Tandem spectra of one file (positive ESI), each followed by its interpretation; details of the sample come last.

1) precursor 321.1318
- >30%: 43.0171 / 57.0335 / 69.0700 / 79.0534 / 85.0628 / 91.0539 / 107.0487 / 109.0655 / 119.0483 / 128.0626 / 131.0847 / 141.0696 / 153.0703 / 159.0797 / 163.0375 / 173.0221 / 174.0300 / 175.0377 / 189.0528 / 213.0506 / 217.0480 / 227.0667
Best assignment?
Ion C17H21O6+, likely [M+H]+ of C17H20O6; structure open. (p = 0.77). tR 2.3 min.
Peak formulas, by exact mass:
- m/z 43.0171 C2H3O+
- m/z 57.0335 C3H5O+
- m/z 69.0700 C5H9+
- m/z 79.0534 C6H7+
- m/z 85.0628 C5H9O+
- m/z 91.0539 C7H7+
- m/z 107.0487 C7H7O+
- m/z 109.0655 C7H9O+
- m/z 119.0483 C8H7O+
- m/z 131.0847 C10H11+
- m/z 141.0696 C11H9+
- m/z 153.0703 C12H9+
- m/z 159.0797 C11H11O+
- m/z 163.0375 C9H7O3+
- m/z 175.0377 C10H7O3+
- m/z 189.0528 C11H9O3+
- m/z 217.0480 C12H9O4+

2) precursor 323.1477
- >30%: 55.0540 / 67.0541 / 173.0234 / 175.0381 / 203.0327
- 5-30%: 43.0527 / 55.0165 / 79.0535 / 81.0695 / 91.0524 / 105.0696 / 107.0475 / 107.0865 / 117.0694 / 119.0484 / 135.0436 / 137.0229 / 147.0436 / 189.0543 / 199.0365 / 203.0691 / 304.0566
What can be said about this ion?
Likely metal adduct ion. (p = 0.61). tR 2.4 min.

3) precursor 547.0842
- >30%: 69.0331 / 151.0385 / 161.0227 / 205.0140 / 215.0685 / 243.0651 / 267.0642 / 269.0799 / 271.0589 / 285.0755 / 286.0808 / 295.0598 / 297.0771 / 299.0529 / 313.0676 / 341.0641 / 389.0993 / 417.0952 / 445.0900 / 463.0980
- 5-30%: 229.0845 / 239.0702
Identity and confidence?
Ion C28H19O12+, likely [M+H]+ of C28H18O12; structure open. A better scan would help confirm this. (p = 0.92). tR 2.4 min.
Peak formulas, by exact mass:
- m/z 69.0331 C4H5O+
- m/z 151.0385 C8H7O3+
- m/z 161.0227 C9H5O3+
- m/z 215.0685 C13H11O3+
- m/z 239.0702 C15H11O3+
- m/z 243.0651 C14H11O4+
- m/z 267.0642 C16H11O4+
- m/z 269.0799 C16H13O4+
- m/z 271.0589 C15H11O5+
- m/z 285.0755 C16H13O5+
- m/z 295.0598 C17H11O5+
- m/z 297.0771 C17H13O5+
- m/z 299.0529 C16H11O6+
- m/z 341.0641 C18H13O7+
- m/z 417.0952 C24H17O7+
- m/z 445.0900 C25H17O8+
- m/z 463.0980 C25H19O9+ (C3O3 lost)

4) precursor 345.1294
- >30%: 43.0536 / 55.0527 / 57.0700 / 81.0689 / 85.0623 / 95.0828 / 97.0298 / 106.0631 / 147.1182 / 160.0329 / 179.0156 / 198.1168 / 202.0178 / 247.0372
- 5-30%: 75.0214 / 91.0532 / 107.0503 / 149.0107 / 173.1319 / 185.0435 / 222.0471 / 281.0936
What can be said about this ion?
Ion C17H22NaO6+, likely [M+Na]+ of C17H22O6; structure open. Another ion of the same compound would help confirm this. (p = 0.81). tR 2.3 min.
Peak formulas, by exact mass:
- m/z 43.0536 C3H7+
- m/z 55.0527 C4H7+
- m/z 57.0700 C4H9+
- m/z 97.0298 C5H5O2+
- m/z 107.0503 C7H7O+
- m/z 147.1182 C11H15+
- m/z 173.1319 C13H17+

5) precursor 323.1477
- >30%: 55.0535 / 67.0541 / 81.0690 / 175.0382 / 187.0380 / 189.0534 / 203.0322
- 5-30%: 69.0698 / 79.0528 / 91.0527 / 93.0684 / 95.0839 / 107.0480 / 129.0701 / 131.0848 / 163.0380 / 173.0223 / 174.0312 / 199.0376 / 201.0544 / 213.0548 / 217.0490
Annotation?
Likely metal adduct ion. (p = 0.61). tR 2.3 min.

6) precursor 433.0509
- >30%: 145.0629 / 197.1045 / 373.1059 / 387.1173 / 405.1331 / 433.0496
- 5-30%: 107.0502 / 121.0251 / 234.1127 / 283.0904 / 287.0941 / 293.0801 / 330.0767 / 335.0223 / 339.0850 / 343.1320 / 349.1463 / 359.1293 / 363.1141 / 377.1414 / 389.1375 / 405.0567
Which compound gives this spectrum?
Best ion formula, uncertain: C21H14NaO9+. Another ion of the same compound would help confirm this. tR 2.3 min.

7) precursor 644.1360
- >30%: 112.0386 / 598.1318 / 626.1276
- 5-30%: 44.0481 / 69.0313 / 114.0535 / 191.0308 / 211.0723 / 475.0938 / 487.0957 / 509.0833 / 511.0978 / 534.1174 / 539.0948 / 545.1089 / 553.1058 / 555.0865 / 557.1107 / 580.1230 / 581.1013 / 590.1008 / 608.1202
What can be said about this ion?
Mass differences fit H2O to 626.1276, CH2O2 to 598.1318, 3 H2O to 590.1008, CH2O2 + H2O to 580.1230. Low-mass fragments fit 44.0481 C2H6N+. Candidate ion formulas, none certain: C33H26NO13+ 0.44. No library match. tR 2.3 min.

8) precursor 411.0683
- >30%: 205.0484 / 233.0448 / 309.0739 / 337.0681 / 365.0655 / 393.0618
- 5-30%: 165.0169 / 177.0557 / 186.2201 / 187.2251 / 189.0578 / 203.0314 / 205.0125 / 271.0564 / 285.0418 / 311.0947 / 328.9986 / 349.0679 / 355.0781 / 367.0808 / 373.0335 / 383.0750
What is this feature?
Ion C21H15O9+, likely [M+H]+ of C21H14O9; structure open. (p = 0.88). tR 2.3 min.
Peak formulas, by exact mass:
- m/z 165.0169 C8H5O4+
- m/z 177.0557 C10H9O3+
- m/z 203.0314 C11H7O4+
- m/z 205.0484 C11H9O4+
- m/z 233.0448 C12H9O5+
- m/z 271.0564 C15H11O5+
- m/z 285.0418 C15H9O6+
- m/z 309.0739 C18H13O5+
- m/z 337.0681 C19H13O6+ (C2H2O3 lost)
- m/z 349.0679 C20H13O6+ (CH2O3 lost)
- m/z 355.0781 C19H15O7+ (C2O2 lost)
- m/z 365.0655 C20H13O7+ (CH2O2 lost)
- m/z 367.0808 C20H15O7+ (CO2 lost)
- m/z 383.0750 C20H15O8+ (CO lost)
- m/z 393.0618 C21H13O8+ (H2O lost)

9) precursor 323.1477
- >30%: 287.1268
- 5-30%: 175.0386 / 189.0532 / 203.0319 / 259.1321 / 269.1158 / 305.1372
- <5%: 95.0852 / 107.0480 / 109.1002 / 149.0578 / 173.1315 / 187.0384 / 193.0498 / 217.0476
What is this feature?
Best ion formula, uncertain: C17H23O6+. A better scan would help confirm this. (p = 0.73). tR 2.3 min.
Peak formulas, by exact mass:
- m/z 95.0852 C7H11+
- m/z 109.1002 C8H13+
- m/z 175.0386 C10H7O3+
- m/z 189.0532 C11H9O3+
- m/z 259.1321 C16H19O3+ (CH2O2 + H2O lost)
- m/z 269.1158 C17H17O3+ (3 H2O lost)
- m/z 287.1268 C17H19O4+ (2 H2O lost)
- m/z 305.1372 C17H21O5+ (H2O lost)

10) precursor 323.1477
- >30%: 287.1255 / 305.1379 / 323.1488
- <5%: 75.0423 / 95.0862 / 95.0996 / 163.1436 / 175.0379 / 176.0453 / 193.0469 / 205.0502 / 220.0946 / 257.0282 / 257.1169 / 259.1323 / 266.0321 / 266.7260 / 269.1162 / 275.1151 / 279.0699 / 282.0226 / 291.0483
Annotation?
Ion C17H23O6+, likely [M+H]+ of C17H22O6; structure open. (p = 0.85). tR 2.4 min.
Peak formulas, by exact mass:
- m/z 75.0423 C3H7O2+
- m/z 95.0862 C7H11+
- m/z 175.0379 C10H7O3+
- m/z 193.0469 C10H9O4+
- m/z 205.0502 C11H9O4+
- m/z 269.1162 C17H17O3+ (3 H2O lost)
- m/z 287.1255 C17H19O4+ (2 H2O lost)
- m/z 305.1379 C17H21O5+ (H2O lost)
- m/z 323.1488 C17H23O6+ precursor

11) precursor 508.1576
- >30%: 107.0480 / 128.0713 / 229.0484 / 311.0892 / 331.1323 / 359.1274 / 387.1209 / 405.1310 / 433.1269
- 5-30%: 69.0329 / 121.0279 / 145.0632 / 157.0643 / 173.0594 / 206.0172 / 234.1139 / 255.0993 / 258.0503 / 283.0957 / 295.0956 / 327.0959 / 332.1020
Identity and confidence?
Best ion formula, uncertain: C27H26NO9+. (p = 0.54). tR 2.4 min.
Peak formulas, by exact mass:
- m/z 69.0329 C4H5O+
- m/z 107.0480 C7H7O+
- m/z 121.0279 C7H5O2+
- m/z 128.0713 C6H10NO2+
- m/z 145.0632 C10H9O+
- m/z 157.0643 C11H9O+
- m/z 173.0594 C11H9O2+
- m/z 229.0484 C13H9O4+
- m/z 234.1139 C13H16NO3+
- m/z 255.0993 C16H15O3+
- m/z 283.0957 C17H15O4+
- m/z 295.0956 C18H15O4+
- m/z 311.0892 C18H15O5+
- m/z 331.1323 C22H19O3+
- m/z 359.1274 C23H19O4+
- m/z 387.1209 C24H19O5+
- m/z 405.1310 C24H21O6+
- m/z 433.1269 C25H21O7+ (C2H5NO2 lost)

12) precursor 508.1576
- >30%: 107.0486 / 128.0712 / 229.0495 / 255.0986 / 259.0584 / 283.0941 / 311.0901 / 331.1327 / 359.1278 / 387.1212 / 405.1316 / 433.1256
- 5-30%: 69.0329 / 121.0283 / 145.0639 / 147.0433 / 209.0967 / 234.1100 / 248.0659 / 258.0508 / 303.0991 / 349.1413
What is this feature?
Likely metal adduct ion. (p = 0.57). tR 2.3 min.

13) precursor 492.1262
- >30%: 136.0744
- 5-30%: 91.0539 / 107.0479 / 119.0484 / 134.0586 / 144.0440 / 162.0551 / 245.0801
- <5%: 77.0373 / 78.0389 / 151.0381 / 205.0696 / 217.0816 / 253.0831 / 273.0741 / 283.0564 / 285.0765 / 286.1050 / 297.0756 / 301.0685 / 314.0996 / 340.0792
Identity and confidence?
Best ion formula, uncertain: C26H22NO9+. (p = 0.54). tR 2.4 min.
Peak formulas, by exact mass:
- m/z 91.0539 C7H7+
- m/z 107.0479 C7H7O+
- m/z 119.0484 C8H7O+
- m/z 134.0586 C8H8NO+
- m/z 136.0744 C8H10NO+
- m/z 144.0440 C9H6NO+
- m/z 162.0551 C9H8NO2+
- m/z 245.0801 C14H13O4+
- m/z 285.0765 C16H13O5+
- m/z 301.0685 C16H13O6+
- m/z 340.0792 C18H14NO6+

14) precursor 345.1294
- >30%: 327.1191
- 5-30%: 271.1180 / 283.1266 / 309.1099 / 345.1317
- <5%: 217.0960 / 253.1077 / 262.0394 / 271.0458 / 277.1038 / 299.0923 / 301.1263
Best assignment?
Best ion formula, uncertain: C17H22NaO6+. Another ion of the same compound would help confirm this. (p = 0.70). tR 2.3 min.
Peak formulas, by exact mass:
- m/z 271.1180 C13H19O6+ (C4H3Na lost)
- m/z 283.1266 C16H20NaO3+ (CH2O3 lost)
- m/z 327.1191 C17H20NaO5+ (H2O lost)
- m/z 345.1317 C17H22NaO6+ precursor

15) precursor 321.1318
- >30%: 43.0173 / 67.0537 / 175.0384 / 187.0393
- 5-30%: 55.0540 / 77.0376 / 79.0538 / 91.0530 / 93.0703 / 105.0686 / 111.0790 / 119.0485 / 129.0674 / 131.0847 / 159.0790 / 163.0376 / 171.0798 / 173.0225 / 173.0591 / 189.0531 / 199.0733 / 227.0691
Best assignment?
Ion C17H21O6+, likely [M+H]+ of C17H20O6; structure open. A better scan would help confirm this. (p = 0.86). tR 2.3 min.
Peak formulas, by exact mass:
- m/z 43.0173 C2H3O+
- m/z 55.0540 C4H7+
- m/z 67.0537 C5H7+
- m/z 77.0376 C6H5+
- m/z 79.0538 C6H7+
- m/z 91.0530 C7H7+
- m/z 93.0703 C7H9+
- m/z 105.0686 C8H9+
- m/z 111.0790 C7H11O+
- m/z 119.0485 C8H7O+
- m/z 131.0847 C10H11+
- m/z 159.0790 C11H11O+
- m/z 163.0376 C9H7O3+
- m/z 171.0798 C12H11O+
- m/z 173.0591 C11H9O2+
- m/z 175.0384 C10H7O3+
- m/z 187.0393 C11H7O3+
- m/z 189.0531 C11H9O3+
- m/z 199.0733 C13H11O2+
- m/z 227.0691 C14H11O3+ (C3H10O3 lost)
Ranked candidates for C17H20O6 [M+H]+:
- CC(CO)C1CCC2=Cc3c(cc(CC(=O)O)oc3=O)OC2C1, p=0.17
- mycophenolic acid, COc1c(C)c2c(c(O)c1CC=C(C)CCC(=O)O)C(=O)OC2, p=0.16
- CC(=CCc1c(O)c2c(c(C)c1CO)COC2=O)CCC(=O)O, p=0.05
- not listed, p=0.62

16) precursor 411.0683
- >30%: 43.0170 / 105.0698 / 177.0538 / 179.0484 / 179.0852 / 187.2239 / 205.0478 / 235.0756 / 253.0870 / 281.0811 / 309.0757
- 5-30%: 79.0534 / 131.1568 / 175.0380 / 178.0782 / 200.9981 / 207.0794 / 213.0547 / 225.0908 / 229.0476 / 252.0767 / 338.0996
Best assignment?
Best ion formula, uncertain: C22H16FO5S+. (p = 0.58). tR 2.3 min.
Peak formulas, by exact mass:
- m/z 43.0170 C2H3O+
Ranked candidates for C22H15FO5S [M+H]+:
- Cc1ccccc1C=C1Oc2cc(OS(=O)(=O)c3ccc(F)cc3)ccc2C1=O, p=0.20
- Cc1ccc(C=C2Oc3cc(OS(=O)(=O)c4ccc(F)cc4)ccc3C2=O)cc1, p=0.16
- Cc1cccc(C=C2Oc3cc(OS(=O)(=O)c4ccc(F)cc4)ccc3C2=O)c1, p=0.11
- not listed, p=0.53

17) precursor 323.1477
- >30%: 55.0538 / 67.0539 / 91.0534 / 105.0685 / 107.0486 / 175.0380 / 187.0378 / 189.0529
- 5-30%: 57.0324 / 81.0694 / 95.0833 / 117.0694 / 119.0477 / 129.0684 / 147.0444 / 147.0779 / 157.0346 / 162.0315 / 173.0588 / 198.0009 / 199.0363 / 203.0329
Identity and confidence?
Likely metal adduct ion. (p = 0.61). tR 2.5 min.

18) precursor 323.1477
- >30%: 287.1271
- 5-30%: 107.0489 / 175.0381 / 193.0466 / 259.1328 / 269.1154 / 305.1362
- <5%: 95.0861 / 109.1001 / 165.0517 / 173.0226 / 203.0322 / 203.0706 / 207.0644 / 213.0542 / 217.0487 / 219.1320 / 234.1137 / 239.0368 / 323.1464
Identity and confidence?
Ion C17H23O6+, likely [M+H]+ of C17H22O6; structure open. A better scan would help confirm this. (p = 0.81). tR 2.3 min.
Peak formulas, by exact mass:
- m/z 107.0489 C7H7O+
- m/z 109.1001 C8H13+
- m/z 175.0381 C10H7O3+
- m/z 259.1328 C16H19O3+ (CH2O2 + H2O lost)
- m/z 269.1154 C17H17O3+ (3 H2O lost)
- m/z 287.1271 C17H19O4+ (2 H2O lost)
- m/z 305.1362 C17H21O5+ (H2O lost)
- m/z 323.1464 C17H23O6+ precursor

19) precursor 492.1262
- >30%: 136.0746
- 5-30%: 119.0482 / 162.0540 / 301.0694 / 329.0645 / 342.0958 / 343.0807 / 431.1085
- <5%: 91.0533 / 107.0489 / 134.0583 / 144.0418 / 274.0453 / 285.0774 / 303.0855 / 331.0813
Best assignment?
Candidate ion formulas, none certain: C26H22NO9+ 0.18; C21H22N3O11+ 0.12; C30H22NO4S+ 0.09. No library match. tR 2.4 min.

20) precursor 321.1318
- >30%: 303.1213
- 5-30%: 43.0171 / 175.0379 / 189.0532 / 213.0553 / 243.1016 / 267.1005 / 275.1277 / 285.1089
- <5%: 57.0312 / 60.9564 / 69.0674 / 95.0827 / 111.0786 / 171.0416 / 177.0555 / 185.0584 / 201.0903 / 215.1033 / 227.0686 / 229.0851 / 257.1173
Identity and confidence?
Ion C17H21O6+, likely [M+H]+ of C17H20O6; structure open. A better scan would help confirm this. (p = 0.83). tR 2.3 min.
Peak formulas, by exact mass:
- m/z 43.0171 C2H3O+
- m/z 111.0786 C7H11O+
- m/z 175.0379 C10H7O3+
- m/z 185.0584 C12H9O2+
- m/z 189.0532 C11H9O3+
- m/z 243.1016 C15H15O3+ (C2H6O3 lost)
- m/z 267.1005 C17H15O3+ (3 H2O lost)
- m/z 275.1277 C16H19O4+ (CH2O2 lost)
- m/z 285.1089 C17H17O4+ (2 H2O lost)
- m/z 303.1213 C17H19O5+ (H2O lost)

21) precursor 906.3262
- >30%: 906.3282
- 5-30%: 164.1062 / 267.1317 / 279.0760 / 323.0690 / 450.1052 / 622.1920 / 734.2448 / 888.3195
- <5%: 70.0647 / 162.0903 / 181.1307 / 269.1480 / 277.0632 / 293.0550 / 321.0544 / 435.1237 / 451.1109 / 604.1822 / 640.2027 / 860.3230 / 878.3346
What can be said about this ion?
Mass differences fit H2O to 888.3195, CO to 878.3346, CH2O2 to 860.3230. Low-mass fragments fit 70.0647 C4H8N+. Formula: undetermined. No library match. tR 2.4 min.

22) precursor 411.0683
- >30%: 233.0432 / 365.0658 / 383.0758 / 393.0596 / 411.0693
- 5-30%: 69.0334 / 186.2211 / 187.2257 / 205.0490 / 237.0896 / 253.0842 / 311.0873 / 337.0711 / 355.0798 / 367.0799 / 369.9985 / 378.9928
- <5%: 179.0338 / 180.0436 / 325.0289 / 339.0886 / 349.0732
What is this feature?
Ion C21H15O9+, likely [M+H]+ of C21H14O9; structure open. (p = 0.87). tR 2.3 min.
Peak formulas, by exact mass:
- m/z 69.0334 C4H5O+
- m/z 205.0490 C11H9O4+
- m/z 233.0432 C12H9O5+
- m/z 311.0873 C18H15O5+ (C3O4 lost)
- m/z 337.0711 C19H13O6+ (C2H2O3 lost)
- m/z 355.0798 C19H15O7+ (C2O2 lost)
- m/z 365.0658 C20H13O7+ (CH2O2 lost)
- m/z 367.0799 C20H15O7+ (CO2 lost)
- m/z 383.0758 C20H15O8+ (CO lost)
- m/z 393.0596 C21H13O8+ (H2O lost)
- m/z 411.0693 C21H15O9+ precursor

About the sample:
Sample origin: Penicillium atrosanguineum
Acquired on: 6545 Q-TOF LC/MS
Genotype: wild type
Time: 11 days
Medium: YES
Strain: 34669
Extract: methanol 1:1
Data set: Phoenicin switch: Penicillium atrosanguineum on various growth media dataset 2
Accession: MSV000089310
